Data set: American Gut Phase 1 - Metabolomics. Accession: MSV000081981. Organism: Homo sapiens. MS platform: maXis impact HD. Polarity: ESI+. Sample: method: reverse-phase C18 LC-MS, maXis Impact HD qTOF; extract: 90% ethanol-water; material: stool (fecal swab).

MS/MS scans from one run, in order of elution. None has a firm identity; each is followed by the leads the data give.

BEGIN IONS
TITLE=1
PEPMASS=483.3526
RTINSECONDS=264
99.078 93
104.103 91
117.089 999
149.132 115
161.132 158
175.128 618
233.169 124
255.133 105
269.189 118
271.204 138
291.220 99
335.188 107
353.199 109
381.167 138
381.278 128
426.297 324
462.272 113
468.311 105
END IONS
[M+H]+ of C24H50O9; best candidate, uncertain: PPG (8), CC(O)COC(C)COC(C)COC(C)COC(C)COC(C)COC(C)COC(C)CO.

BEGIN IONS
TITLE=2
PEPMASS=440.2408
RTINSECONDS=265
83.082 52
123.117 138 C9H15+
137.094 58 C9H13O+
155.010 62 C3H8O5P+
173.022 73
179.177 63 C13H23+
189.162 142 C14H21+
207.177 88
225.179 67
299.222 400
379.187 465 C17H32O7P+
380.185 76
397.189 85
397.218 52
398.199 53
422.227 190 C19H37NO7P+
423.235 50
440.241 999 precursor
END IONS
A weak lead: PE 14:0, C19H38NO8P, [M+H]+.

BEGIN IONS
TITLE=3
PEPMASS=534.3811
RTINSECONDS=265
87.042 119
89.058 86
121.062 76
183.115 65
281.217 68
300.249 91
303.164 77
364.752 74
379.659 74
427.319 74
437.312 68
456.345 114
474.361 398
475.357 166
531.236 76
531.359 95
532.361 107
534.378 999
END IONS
Tentative composition C31H52NO6+. A better scan would help confirm this.

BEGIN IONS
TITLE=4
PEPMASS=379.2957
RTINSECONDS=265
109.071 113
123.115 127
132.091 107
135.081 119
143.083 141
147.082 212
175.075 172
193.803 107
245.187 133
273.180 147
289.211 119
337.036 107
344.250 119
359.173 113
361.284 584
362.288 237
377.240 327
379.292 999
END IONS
Tentative composition C22H39N2O3+. A better scan would help confirm this.

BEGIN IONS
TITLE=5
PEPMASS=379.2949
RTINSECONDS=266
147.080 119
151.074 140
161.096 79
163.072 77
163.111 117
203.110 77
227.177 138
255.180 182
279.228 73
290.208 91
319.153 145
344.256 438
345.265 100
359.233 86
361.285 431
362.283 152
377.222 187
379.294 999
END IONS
Tentative composition C22H39N2O3+.

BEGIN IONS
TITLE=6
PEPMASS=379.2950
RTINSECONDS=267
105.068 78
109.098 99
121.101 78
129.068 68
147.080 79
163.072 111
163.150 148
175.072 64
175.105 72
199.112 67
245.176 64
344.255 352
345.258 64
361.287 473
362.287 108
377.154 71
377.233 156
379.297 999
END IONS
Neutral losses: H2O + NH3 to 344.255. Low-mass fragments fit 121.101 C9H13+.

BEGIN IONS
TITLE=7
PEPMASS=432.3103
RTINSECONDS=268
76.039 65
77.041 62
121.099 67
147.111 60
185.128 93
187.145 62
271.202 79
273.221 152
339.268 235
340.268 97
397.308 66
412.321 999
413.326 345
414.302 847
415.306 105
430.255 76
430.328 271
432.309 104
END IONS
Tentative composition C26H42NO4+. Some main peaks are unassigned, so the spectrum may be mixed.

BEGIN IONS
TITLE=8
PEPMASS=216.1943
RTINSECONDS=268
86.058 50 C4H8NO+
131.990 44
156.176 231
173.165 36
174.185 715 C10H24NO+
175.190 35
176.189 53
186.080 50
197.187 44
198.182 191
199.197 69
216.194 999 precursor
END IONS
Likely formula C12H25NO2 ([M+H]+, ion C12H26NO2+). A better scan would help confirm this.
Ranked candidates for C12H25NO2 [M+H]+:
  CC(=O)NCCCCCCCCCCO (in silico): 0.09
  CCCCCCCCN(CCO)C(C)=O (in silico): 0.05
  something else: 0.86

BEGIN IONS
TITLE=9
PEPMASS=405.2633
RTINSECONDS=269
145.100 221 C11H13+
147.116 193 C11H15+
171.114 126
199.150 134
211.149 133
323.236 308 C23H31O+
327.229 183 C22H31O2+
333.221 176 C24H29O+
341.242 261 C23H33O2+
351.229 421 C24H31O2+
353.248 351
369.240 572 C24H33O3+
370.245 198
371.254 375
387.251 999 C24H35O4+
388.254 257
389.270 336
405.261 385 precursor
END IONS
Likely formula C24H36O5 ([M+H]+, ion C24H37O5+).
Ranked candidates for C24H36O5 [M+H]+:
  3alpha-Hydroxy-1,7-dioxo-5beta-cholan-24-oic Acid, CC(CCC(=O)O)C1CCC2C3C(=O)CC4CC(O)CC(=O)C4(C)C3CCC12C: 0.05
  CC(CCC(=O)O)C1CCC2C3C(=O)C(O)C4CC(=O)CCC4(C)C3CCC12C: 0.05
  something else: 0.90

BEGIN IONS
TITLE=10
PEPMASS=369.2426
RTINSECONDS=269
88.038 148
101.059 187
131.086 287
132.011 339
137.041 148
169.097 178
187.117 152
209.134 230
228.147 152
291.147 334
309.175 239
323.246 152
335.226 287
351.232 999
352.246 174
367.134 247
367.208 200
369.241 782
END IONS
Tentative composition C24H33O3+. A better scan would help confirm this.

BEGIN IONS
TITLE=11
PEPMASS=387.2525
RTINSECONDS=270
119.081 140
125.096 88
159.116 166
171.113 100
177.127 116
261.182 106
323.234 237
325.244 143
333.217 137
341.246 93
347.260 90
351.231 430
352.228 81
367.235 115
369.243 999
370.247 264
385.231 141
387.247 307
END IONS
Likely formula C24H34O4 ([M+H]+, ion C24H35O4+).

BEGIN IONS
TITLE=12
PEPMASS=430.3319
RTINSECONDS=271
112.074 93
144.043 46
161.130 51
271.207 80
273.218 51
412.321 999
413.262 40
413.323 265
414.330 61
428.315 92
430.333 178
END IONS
The ion is C27H44NO3+. A better scan would help confirm this.

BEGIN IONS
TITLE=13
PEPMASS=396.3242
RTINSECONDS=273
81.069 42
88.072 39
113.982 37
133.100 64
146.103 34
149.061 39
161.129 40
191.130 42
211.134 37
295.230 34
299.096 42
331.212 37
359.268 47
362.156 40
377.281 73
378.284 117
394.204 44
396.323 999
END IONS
Low-mass fragments fit 133.100 C10H13+, 81.069 C6H9+.

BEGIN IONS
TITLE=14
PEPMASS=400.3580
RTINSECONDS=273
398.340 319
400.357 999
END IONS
The ion is C27H46NO+. A better scan would help confirm this.

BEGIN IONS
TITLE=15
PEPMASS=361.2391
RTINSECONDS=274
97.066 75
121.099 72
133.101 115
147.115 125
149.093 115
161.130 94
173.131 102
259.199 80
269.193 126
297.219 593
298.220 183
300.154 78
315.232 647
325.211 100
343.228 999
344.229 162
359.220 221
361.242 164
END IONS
The ion is C22H33O4+. A better scan would help confirm this.

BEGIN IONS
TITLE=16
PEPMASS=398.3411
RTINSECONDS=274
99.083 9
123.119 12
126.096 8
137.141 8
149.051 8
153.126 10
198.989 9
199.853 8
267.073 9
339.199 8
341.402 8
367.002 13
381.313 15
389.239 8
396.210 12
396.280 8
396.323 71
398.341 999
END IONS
Tentative composition C27H44NO+.

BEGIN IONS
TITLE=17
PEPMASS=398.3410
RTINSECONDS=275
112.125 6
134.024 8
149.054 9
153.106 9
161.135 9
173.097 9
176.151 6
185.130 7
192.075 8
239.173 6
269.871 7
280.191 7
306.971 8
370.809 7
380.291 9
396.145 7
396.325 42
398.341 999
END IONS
Tentative composition C27H44NO+.

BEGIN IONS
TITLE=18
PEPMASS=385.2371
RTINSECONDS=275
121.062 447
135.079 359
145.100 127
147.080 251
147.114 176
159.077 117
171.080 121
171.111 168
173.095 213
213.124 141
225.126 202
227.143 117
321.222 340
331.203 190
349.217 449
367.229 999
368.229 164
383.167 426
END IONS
The ion is C24H33O4+. A better scan would help confirm this.

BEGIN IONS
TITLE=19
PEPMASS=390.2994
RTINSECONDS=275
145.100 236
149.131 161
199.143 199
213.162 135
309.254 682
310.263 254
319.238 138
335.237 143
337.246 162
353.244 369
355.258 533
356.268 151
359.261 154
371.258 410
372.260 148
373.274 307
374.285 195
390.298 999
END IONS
The ion is C24H40NO3+.

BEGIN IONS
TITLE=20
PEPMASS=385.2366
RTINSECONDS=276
121.063 305 C8H9O+
121.099 167
135.079 331 C9H11O+
145.098 123
147.079 222 C10H11O+
159.083 101
159.112 89
161.131 138 C12H17+
173.096 173 C12H13O+
321.222 245
331.204 108 C24H27O+
339.232 158
349.216 281
350.216 124
367.226 999 C24H31O3+
368.227 315
383.166 651
385.236 295 precursor
END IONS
The ion is C24H33O4+. A better scan would help confirm this.

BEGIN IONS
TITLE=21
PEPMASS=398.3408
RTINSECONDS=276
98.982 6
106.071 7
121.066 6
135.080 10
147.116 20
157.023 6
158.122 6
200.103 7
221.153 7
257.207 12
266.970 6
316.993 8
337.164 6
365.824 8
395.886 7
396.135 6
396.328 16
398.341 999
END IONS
Tentative composition C27H44NO+.

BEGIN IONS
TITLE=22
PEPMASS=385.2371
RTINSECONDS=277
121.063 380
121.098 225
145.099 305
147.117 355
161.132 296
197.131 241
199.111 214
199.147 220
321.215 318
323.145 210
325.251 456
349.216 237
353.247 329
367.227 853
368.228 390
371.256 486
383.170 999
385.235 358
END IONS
The ion is C24H33O4+.

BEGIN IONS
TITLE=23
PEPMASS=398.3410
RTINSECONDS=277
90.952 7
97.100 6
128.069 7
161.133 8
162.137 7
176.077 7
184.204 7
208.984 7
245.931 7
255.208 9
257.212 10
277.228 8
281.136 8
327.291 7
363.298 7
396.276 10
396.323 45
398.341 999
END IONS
Tentative composition C27H44NO+.

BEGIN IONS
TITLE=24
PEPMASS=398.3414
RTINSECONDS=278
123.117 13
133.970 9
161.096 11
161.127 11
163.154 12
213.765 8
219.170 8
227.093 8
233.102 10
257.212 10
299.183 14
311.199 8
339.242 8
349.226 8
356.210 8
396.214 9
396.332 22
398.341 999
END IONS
Tentative composition C27H44NO+. A better scan would help confirm this.

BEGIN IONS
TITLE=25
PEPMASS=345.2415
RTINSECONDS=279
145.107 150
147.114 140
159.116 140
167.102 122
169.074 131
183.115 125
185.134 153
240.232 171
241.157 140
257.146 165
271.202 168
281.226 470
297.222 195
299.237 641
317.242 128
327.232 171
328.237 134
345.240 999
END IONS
The ion is C22H33O3+.
